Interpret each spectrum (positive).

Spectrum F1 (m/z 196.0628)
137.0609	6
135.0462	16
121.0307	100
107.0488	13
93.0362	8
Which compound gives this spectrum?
Ion formula C9H10NO4+; adduct and structure open. A better scan would help confirm this. Some main peaks are unassigned, so the spectrum may be mixed. RT 2.7 min.

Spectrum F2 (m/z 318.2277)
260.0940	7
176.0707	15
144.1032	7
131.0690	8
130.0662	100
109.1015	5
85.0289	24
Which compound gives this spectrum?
By mass alone: 130.0662 C9H8N+, 85.0289 C4H5O2+. Often a marker: 130.0662 (indole methylene); isomers are possible. Candidate ion formulas, none certain: C20H32NS+ (score 0.09, explains 37%). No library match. RT 2.9 min.

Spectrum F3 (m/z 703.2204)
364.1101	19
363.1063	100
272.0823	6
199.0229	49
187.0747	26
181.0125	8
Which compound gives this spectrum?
Candidate ion formulas, none certain: C39H36NaO11+ (score 0.25, explains 96%). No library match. RT 3.7 min.

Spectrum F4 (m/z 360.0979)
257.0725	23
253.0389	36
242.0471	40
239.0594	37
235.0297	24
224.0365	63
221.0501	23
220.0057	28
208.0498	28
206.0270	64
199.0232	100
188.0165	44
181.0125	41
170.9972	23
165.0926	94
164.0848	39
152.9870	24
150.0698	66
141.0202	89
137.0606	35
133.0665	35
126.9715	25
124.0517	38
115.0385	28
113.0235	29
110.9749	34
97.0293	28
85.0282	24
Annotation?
By mass alone: 141.0202 C6H5O4+, 113.0235 C5H5O3+. No formula scored well. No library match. RT 3.7 min.

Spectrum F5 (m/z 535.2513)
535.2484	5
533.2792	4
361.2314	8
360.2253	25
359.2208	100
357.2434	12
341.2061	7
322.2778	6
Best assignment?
C26H40NaO10+; most likely C26H40O10 as [M+Na]+. No structure assigned. (p = 0.74). RT 4.5 min.
Assigned peaks: 359.2208 = C20H32NaO4+

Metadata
Source: Homo sapiens
Instrument: maXis
Sample: treatment: before probiotic supplement; clinical group: pregnant; material: urine; method: C18 RP-UHPLC, positive, Bruker maXis Impact
Project: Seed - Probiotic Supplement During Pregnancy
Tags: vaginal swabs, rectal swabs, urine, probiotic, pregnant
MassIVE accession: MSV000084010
